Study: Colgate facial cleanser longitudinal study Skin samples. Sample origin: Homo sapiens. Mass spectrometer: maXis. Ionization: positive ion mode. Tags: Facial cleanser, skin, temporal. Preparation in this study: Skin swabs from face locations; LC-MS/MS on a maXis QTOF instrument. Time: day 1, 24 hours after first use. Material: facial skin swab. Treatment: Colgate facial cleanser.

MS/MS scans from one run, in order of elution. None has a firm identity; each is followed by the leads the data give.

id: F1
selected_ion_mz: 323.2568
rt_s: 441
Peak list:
91.0519/7 93.0686/5(C7H9+)
97.0623/6 109.0988/5
121.0959/6 135.0860/5
151.1088/7 159.1154/5(C12H15+ (loss of C8H20O3))
161.1311/7(C12H17+ (loss of C8H18O3)) 217.1409/18
249.2193/7(C17H29O+ (loss of C3H6O2)) 259.2180/6
263.2315/10 277.2155/100(C18H29O2+ (loss of C2H6O))
278.2224/24 305.2397/7
321.2386/22 323.2573/30(C20H35O3+ (precursor))
Call: Ion C20H35O3+, likely [M+H]+ of C20H34O3; structure open. Likely class: Fatty Acyls. (p = 0.81)

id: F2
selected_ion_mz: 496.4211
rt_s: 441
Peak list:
89.0598/4 133.0893/19
177.1125/11 283.1758/9(C12H27O7+)
285.2800/4 479.3968/100(C26H55O7+ (loss of NH3))
480.3989/27 481.4019/6
496.4222/59(C26H58NO7+ (precursor))
Call: Tentatively 3,6,9,12,15,18-Hexaoxadotriacontan-1-ol, CCCCCCCCCCCCCCOCCOCCOCCOCCOCCOCCO or a related isomer (C26H54O7, [M+NH4]+). (p = 0.64).
Chance of each structure for C26H54O7 [M+NH4]+: 3,6,9,12,15,18-Hexaoxadotriacontan-1-ol, CCCCCCCCCCCCCCOCCOCCOCCOCCOCCOCCO (0.64); something else (0.36)

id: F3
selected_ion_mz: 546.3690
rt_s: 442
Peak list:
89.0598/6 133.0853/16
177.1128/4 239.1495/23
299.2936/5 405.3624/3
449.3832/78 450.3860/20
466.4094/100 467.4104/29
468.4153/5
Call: Ion formula probably C25H56NO9S+. This scan alone may not settle the call.

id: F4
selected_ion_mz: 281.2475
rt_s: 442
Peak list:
83.0864/18(C6H11+ (loss of C12H22O2)) 97.0666/17
97.1020/37(C7H13+ (loss of C11H20O2)) 123.1181/16
125.1366/14 149.1360/13
151.1140/13 165.1625/12(C12H21+ (loss of C6H12O2))
168.1449/11 169.1201/18
179.1779/15(C13H23+ (loss of C5H10O2)) 185.1632/11
189.1612/16 211.1663/12
221.1872/12 245.2241/44(C18H29+ (loss of 2 H2O))
263.2371/100(C18H31O+ (loss of H2O)) 281.2495/24(C18H33O2+ (precursor))
Call: Tentatively the lipid FA 18:2 (C18H32O2, [M+H]+). (p = 0.58)

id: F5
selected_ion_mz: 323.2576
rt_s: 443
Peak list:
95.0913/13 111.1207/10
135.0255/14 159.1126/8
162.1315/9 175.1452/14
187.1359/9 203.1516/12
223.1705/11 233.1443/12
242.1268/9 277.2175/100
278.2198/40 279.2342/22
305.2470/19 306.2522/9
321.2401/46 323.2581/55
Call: The ion is C20H35O3+.

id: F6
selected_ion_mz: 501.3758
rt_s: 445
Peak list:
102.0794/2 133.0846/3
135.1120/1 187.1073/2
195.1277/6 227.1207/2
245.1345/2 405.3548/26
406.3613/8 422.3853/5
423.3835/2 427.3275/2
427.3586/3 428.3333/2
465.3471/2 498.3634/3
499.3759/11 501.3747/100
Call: Ion formula probably C26H54NaO7+. This ion alone may not settle the call.

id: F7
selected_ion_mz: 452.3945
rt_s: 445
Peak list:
93.0695/8(C7H9+) 125.0953/6(C8H13O+)
133.0847/8 177.1153/12
197.2306/6 205.1686/7
239.1477/27(C10H23O6+) 269.2251/7
280.0024/5 314.1848/7
330.3165/6 391.3217/5
435.3660/100(C24H51O6+ (loss of NH3)) 436.3722/33
437.3687/6 450.3200/8
450.3814/7 452.3925/18(C24H54NO6+ (precursor))
Call: Ion C24H54NO6+, likely [M+NH4]+ of C24H50O6; structure open. Likely class: Organooxygen compounds. This scan alone may not settle the call. (p = 0.92).
Chance of each structure for C24H50O6 [M+NH4]+: CCCCCCCCCCCCCCOCCOCCOCCOCCOCCO (0.47); something else (0.53)

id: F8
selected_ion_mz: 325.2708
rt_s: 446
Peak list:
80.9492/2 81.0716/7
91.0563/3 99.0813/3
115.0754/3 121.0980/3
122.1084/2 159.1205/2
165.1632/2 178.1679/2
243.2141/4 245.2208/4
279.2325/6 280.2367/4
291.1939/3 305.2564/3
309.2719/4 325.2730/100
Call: Ion formula probably C20H37O3+. This scan alone may not settle the call.

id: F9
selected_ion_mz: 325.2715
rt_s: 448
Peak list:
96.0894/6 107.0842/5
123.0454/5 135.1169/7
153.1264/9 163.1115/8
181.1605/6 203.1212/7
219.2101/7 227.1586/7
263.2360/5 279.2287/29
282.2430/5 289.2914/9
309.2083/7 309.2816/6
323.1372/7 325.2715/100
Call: The ion is C20H37O3+. This scan alone may not settle the call.

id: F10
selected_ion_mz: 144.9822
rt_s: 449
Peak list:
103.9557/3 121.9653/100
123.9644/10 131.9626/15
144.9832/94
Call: Reads as inorganic or metal-containing ion. (p = 0.80)

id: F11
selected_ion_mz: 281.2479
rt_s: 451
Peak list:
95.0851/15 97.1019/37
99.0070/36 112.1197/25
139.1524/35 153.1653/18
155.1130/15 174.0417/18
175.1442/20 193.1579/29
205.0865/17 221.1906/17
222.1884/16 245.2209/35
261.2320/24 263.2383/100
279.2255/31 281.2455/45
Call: Ion C18H33O2+, likely [M+H]+ of C18H32O2; structure open. Much of the strong signal is not assigned to this ion.

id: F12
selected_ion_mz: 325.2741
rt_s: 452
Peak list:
95.0851/14(C7H11+) 105.0669/10
106.0748/9 111.0814/9(C7H11O+)
113.0979/7 123.1170/10(C9H15+)
139.1136/8 159.1086/7
169.1269/18 169.1588/8(C11H21O+ (loss of C9H16O2))
175.1056/7 209.1489/9
237.0592/8 243.2153/8
263.2410/14 277.2098/17
279.2303/100(C18H31O2+ (loss of C2H6O)) 280.2316/23
Call: Ion formula probably C20H37O3+. (p = 0.63)

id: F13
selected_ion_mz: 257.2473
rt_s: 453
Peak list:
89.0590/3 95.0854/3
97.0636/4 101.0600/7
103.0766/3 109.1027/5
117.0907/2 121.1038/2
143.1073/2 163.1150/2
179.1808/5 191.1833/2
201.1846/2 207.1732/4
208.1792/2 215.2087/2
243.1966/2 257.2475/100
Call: The ion is C16H33O2+.

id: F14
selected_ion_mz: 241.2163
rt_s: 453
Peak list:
95.0868/6 97.1010/6(C7H13+ (loss of C8H16O2))
107.0860/9(C8H11+ (loss of C7H18O2)) 109.1031/11
111.0843/9 111.1224/9
119.0867/7 121.1048/20
123.1162/5(C9H15+ (loss of C6H14O2)) 127.0380/5
129.0917/7(C7H13O2+ (loss of C8H16)) 135.1162/18
177.1701/6 191.1788/28(C14H23+ (loss of CH6O2))
192.1823/14 209.1912/61(C14H25O+ (loss of CH4O))
210.1909/8 241.2165/100(C15H29O2+ (precursor))
Call: Ion C15H29O2+, likely [M+H]+ of C15H28O2; structure open. This scan alone may not settle the call. (p = 0.71)

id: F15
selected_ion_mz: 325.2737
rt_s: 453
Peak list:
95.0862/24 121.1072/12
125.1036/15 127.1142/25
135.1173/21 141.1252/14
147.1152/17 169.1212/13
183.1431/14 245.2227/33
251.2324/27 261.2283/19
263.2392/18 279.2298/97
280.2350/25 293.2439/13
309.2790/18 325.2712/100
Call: Ion formula probably C20H37O3+.

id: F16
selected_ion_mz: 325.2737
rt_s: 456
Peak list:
109.1026/10 119.0905/8
125.0605/8(C7H9O2+) 127.1116/8(C8H15O+ (loss of C12H22O2))
136.1223/8 137.0966/16(C9H13O+ (loss of C11H24O2))
137.1304/16 155.1404/9
165.1651/12 183.1371/10(C11H19O2+ (loss of C9H18O))
231.2055/9 233.2262/27(C17H29+ (loss of C3H8O3))
243.2073/10 261.2160/12
263.2467/16 279.2320/100(C18H31O2+ (loss of C2H6O))
280.2345/29 325.2752/55(C20H37O3+ (precursor))
Call: Ion formula probably C20H37O3+. (p = 0.84)

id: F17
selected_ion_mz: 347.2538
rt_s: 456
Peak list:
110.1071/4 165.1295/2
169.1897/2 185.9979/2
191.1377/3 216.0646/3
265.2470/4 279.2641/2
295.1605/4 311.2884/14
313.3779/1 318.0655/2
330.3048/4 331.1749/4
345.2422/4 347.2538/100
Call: Ion formula probably C20H36NaO3+. This ion alone may not settle the call.

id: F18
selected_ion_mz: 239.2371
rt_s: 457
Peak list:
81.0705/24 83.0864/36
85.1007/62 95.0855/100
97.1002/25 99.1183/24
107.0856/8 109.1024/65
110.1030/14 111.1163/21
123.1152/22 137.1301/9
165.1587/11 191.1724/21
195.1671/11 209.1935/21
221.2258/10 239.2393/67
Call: Fragments with one fitting formula: 111.1163 C8H15+, 97.1002 C7H13+, 95.0855 C7H11+, 85.1007 C6H13+, 83.0864 C6H11+, 81.0705 C6H9+.

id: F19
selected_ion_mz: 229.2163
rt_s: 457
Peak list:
97.0990/3 101.0602/2(C5H9O2+ (loss of C9H20))
109.0956/1 115.0731/2
117.0989/2 125.0941/2
125.1337/2 131.1052/2(C7H15O2+ (loss of C7H14))
165.1618/1 181.1645/3
195.1023/1 195.1860/2
201.1847/25(C12H25O2+ (loss of C2H4)) 202.1829/2
211.2087/1 219.1942/10
220.2086/1 229.2175/100(C14H29O2+ (precursor))
Call: Tentatively Ethyl dodecanoate, CCCCCCCCCCCC(=O)OCC or a related isomer (C14H28O2, [M+H]+). Likely class: Fatty Acyls. (p = 0.53).
Chance of each structure for C14H28O2 [M+H]+: Ethyl dodecanoate, CCCCCCCCCCCC(=O)OCC (0.38); something else (0.62)

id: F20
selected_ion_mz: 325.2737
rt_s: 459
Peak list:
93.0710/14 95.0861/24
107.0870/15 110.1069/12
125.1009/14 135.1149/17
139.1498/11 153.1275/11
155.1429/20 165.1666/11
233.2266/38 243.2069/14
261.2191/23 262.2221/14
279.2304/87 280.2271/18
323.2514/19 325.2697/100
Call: Losses from the precursor: C2H6O to 279.2304. Tentative formulas, best first: C20H37O3+ (47% of fragment height). If C20H37O3+: peaks explained: 279.2304 C18H31O2+, 261.2191 C18H29O+, 233.2266 C17H29+, 155.1429 C10H19O+, 153.1275 C10H17O+, 95.0861 C7H11+, 93.0710 C7H9+.

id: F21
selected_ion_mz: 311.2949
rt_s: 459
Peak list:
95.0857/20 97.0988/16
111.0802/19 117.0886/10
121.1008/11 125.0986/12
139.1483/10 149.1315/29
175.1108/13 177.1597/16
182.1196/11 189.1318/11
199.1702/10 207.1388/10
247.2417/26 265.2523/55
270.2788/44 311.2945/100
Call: Ion formula probably C20H39O2+.

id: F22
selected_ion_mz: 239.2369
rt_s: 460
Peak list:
81.0701/11(C6H9+ (loss of C10H22O)) 83.0886/17
85.1034/15 95.0858/100(C7H11+ (loss of C9H20O))
97.0996/27 99.0805/8(C6H11O+ (loss of C10H20))
99.1158/22(C7H15+ (loss of C9H16O)) 100.0773/7
109.1028/54 110.1075/9
111.1167/10(C8H15+ (loss of C8H16O)) 113.1345/9
123.1137/21 151.1487/6(C11H19+ (loss of C5H12O))
165.1638/6(C12H21+ (loss of C4H10O)) 209.1917/6
221.2243/16(C16H29+ (loss of H2O)) 239.2382/70(C16H31O+ (precursor))
Call: Ion C16H31O+, likely [M+H-H2O]+ of C16H32O2; structure open. This scan alone may not settle the call. (p = 0.85).
Chance of each structure for C16H32O2 [M+H-H2O]+: Palmitic acid, CCCCCCCCCCCCCCCC(=O)O (0.42); 2,3-dimethyltetradecanoic acid, CCCCCCCCCCCC(C)C(C)C(=O)O (0.03); something else (0.55)

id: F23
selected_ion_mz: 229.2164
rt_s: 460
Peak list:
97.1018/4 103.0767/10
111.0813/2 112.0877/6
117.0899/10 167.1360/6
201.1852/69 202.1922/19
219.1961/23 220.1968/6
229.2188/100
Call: Losses from the precursor: C2H4 to 201.1852. Fragments with one fitting formula: 97.1018 C7H13+.

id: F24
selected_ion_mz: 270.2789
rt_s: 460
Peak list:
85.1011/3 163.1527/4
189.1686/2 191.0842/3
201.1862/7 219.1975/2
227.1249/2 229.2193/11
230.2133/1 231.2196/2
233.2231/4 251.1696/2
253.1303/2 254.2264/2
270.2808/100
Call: Ion formula probably C17H36NO+. This scan alone may not settle the call.

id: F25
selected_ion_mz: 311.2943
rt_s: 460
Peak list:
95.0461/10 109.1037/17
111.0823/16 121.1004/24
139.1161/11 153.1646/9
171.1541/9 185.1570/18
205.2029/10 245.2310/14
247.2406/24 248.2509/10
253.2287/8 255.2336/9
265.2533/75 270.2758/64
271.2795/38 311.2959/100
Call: Likely the lipid FA 18:1 ethyl ester (C20H38O2, [M+H]+).
